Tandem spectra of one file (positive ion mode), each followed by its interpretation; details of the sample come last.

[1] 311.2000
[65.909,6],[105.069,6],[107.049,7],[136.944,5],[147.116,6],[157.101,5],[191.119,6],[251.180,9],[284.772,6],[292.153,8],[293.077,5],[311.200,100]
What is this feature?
Best ion formula, uncertain: C21H27O2+. Retention 2.5 min.

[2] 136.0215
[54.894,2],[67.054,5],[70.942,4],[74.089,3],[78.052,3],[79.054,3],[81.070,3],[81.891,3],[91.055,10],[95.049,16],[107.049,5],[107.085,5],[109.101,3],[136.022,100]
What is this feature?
Best ion formula, uncertain: C7H6NS+. This scan alone may not settle the call. Retention 2.6 min.

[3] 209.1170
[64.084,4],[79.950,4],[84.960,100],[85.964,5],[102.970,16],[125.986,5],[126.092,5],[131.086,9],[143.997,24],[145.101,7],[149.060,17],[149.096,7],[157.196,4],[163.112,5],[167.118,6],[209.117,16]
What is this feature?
The ion is C12H17O3+. This scan alone may not settle the call. Much of the strong signal is not assigned to this ion. Retention 2.6 min.

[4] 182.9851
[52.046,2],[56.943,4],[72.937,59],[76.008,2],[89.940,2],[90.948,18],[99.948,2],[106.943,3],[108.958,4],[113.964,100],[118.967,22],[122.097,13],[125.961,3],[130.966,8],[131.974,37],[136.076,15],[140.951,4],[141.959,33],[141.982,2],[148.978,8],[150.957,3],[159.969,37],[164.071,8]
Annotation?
Likely inorganic or metal-containing ion. Retention 2.6 min.

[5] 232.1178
[62.060,6] <C2H8NO+>,[70.066,6] <C4H8N+>,[86.060,32] <C4H8NO+>,[86.097,8] <C5H12N+>,[87.068,8],[88.076,100] <C4H10NO+>,[115.061,4],[127.039,5] <C6H7O3+>,[158.928,5],[196.133,19],[204.933,8],[214.144,21],[232.117,10] <C10H18NO5+ (precursor)>
What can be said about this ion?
The ion is C10H18NO5+. This scan alone may not settle the call. Retention 2.6 min.

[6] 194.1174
[54.014,1],[55.055,1],[58.066,16] <C3H8N+>,[70.942,1],[71.952,14],[72.983,1],[79.055,1],[81.070,1],[91.913,1],[97.101,1],[107.049,4] <C7H7O+ (C4H9NO lost)>,[111.968,15],[112.966,2],[112.979,5],[123.092,7],[129.979,6],[130.989,5],[131.086,1],[133.101,2],[135.044,60] <C8H7O2+ (C3H9N lost)>,[135.081,1],[136.047,2],[138.128,1],[141.970,1],[170.973,1],[177.090,1],[194.118,100] <C11H16NO2+ (precursor)>
Which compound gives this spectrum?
Ion C11H16NO2+, likely [M]+ of C11H16NO2; structure open. Retention 2.6 min.
Candidates for C11H16NO2 [M]+, with the chance of each: (4-carboxyphenyl)methyl-trimethylazanium, C[N+](C)(C)Cc1ccc(C(=O)O)cc1 0.48 | (3-carboxyphenyl)methyl-trimethylazanium, C[N+](C)(C)Cc1cccc(C(=O)O)c1 0.03 | none of these 0.49

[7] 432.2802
[73.065,1],[87.044,5] <C4H7O2+>,[89.060,100] <C4H9O2+ (*CCOCCO)>,[90.063,2],[107.070,1],[131.070,2],[133.086,61] <C6H13O3+ (*CCOCCOCCO)>,[134.089,2],[177.112,17] <C8H17O4+ (*CCOCCOCCOCCO)>,[221.139,3],[283.176,1],[327.201,1],[371.227,2],[391.247,3],[415.254,10] <C18H39O10+ (NH3 lost)>,[416.256,1]
Identity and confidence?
Likely Nonaethylene glycol, OCCOCCOCCOCCOCCOCCOCCOCCOCCO (C18H38O10, [M+NH4]+). Retention 2.6 min.
Candidates for C18H38O10 [M+NH4]+, with the chance of each: Nonaethylene glycol, OCCOCCOCCOCCOCCOCCOCCOCCOCCO 0.88 | none of these 0.12

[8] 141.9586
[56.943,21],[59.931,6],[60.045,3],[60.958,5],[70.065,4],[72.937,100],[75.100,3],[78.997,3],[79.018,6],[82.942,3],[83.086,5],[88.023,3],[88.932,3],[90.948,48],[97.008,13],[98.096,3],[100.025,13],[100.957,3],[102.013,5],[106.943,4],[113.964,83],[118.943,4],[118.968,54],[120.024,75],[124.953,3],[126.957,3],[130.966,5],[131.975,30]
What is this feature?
Likely inorganic or metal-containing ion. Retention 2.6 min.

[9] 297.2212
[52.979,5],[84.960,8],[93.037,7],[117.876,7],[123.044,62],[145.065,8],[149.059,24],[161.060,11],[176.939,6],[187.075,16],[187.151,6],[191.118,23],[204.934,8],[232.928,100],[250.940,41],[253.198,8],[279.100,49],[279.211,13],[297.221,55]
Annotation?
Best ion formula, uncertain: C21H29O+. This scan alone may not settle the call. Much of the strong signal is not assigned to this ion. Retention 2.7 min.

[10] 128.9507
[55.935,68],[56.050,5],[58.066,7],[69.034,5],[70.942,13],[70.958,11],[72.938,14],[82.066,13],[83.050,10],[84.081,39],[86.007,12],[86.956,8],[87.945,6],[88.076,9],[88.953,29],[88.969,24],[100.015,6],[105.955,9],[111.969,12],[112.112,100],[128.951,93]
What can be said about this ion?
Likely inorganic or metal-containing ion. Retention 2.7 min.

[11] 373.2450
[83.061,8] <C4H7N2+>,[84.044,9] <C4H6NO+>,[86.097,100] <C5H12N+>,[132.102,60] <C6H14NO2+>,[185.877,6],[196.145,47] <C10H18N3O+>,[197.128,32] <C10H17N2O2+>,[214.155,9] <C10H20N3O2+>,[224.139,12] <C11H18N3O2+>,[299.895,8],[313.872,8],[355.232,9]
Annotation?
Tentatively Gln-Leu-Ile, CCC(C)C(NC(=O)C(CC(C)C)NC(=O)C(N)CCC(N)=O)C(=O)O or a related isomer (C17H32N4O5, [M+H]+). Retention 2.7 min.
Candidates for C17H32N4O5 [M+H]+, with the chance of each: Gln-Ile-Leu, CCC(C)C(NC(=O)C(N)CCC(N)=O)C(=O)NC(CC(C)C)C(=O)O 0.08 | Gln-Leu-Ile, CCC(C)C(NC(=O)C(CC(C)C)NC(=O)C(N)CCC(N)=O)C(=O)O 0.05 | Gln-Leu-Leu, CC(C)CC(NC(=O)C(CC(C)C)NC(=O)C(N)CCC(N)=O)C(=O)O 0.05 | none of these 0.82

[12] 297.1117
[63.891,3],[84.960,6],[94.895,4],[123.044,66] <C7H7O2+>,[133.933,4],[145.065,7] <C10H9O+>,[149.060,36] <C9H9O2+>,[158.928,8],[161.047,4],[161.060,22] <C10H9O2+>,[176.938,5],[186.922,5],[187.075,39] <C12H11O2+>,[204.933,7],[209.097,7],[214.918,8],[227.107,4] <C15H15O2+ (C3H2O2 lost)>,[232.928,70],[237.091,8] <C16H13O2+ (C2H4O2 lost)>,[246.146,4],[250.939,43],[251.106,4],[255.102,9] <C16H15O3+ (C2H2O lost)>,[261.090,6] <C18H13O2+ (2 H2O lost)>,[279.101,59] <C18H15O3+ (H2O lost)>,[280.105,4],[297.112,100] <C18H17O4+ (precursor)>
Which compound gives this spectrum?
The ion is C18H17O4+. Retention 2.7 min.

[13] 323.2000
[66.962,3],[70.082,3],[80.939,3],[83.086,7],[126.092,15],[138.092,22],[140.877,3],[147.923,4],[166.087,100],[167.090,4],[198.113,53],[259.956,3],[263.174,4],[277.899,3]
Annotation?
By mass alone: 83.086 C6H11+. Retention 2.7 min.

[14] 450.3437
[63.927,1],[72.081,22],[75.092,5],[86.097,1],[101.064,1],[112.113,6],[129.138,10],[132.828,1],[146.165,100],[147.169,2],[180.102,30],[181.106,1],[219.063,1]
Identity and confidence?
Ranked ion formulas (unconfirmed): C24H44N5O3+, score 0.59. Top candidate: [M+H]+ of C24H43N5O3. Under C24H44N5O3+: fragment formulas: 180.102 C10H14NO2+, 146.165 C7H20N3+, 129.138 C7H17N2+, 112.113 C7H14N+, 75.092 C3H11N2+, 72.081 C4H10N+. Retention 2.7 min.

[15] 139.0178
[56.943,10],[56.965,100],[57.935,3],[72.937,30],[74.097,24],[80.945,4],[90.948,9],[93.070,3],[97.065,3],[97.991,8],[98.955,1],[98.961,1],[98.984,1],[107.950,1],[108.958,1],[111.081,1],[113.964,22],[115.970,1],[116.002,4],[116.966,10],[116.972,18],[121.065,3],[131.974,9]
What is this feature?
Likely inorganic or metal-containing ion. Retention 2.7 min.

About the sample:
Organism or sample type: Rattus norvegicus
MS platform: Q Exactive
Preparation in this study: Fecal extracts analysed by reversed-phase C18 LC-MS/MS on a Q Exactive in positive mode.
Sample: setting: normal light-dark cycle; material: feces; treatment: control diet
Data set: ONR Primary - Rat - fecal
